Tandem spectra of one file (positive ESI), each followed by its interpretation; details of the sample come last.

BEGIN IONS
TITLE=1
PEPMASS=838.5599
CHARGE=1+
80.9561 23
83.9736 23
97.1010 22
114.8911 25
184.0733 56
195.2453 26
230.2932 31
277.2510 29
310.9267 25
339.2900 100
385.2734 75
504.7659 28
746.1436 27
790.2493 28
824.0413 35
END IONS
Ion formula C46H81NO10P+; adduct and structure open. Retention time: 6.8 min. CE 25.

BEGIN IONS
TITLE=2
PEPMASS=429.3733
163.1111 29
165.0910 100 C10H13O2+
320.0705 28
429.3712 50 precursor
END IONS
Ion formula probably C29H49O2+. A better scan would help confirm this. Retention time: 6.8 min. CE 25.

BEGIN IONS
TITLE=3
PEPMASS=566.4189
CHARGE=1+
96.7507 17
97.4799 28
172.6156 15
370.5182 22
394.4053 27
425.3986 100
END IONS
Ion formula C29H61NO7P+; adduct and structure open. A better scan would help confirm this. Retention time: 6.9 min. CE 25.

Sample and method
Organism or sample type: Homo sapiens
Mass spectrometer: Thermo Q Exactive Orbitrap
Sample metadata: medium: DMEM with 10% fetal bovine serum; extract: methanol-chloroform lipid extraction; strain: RCC4; genotype: STBD1 knockdown (shSTBD1); method: positive ion mode; material: renal cancer cells
Study: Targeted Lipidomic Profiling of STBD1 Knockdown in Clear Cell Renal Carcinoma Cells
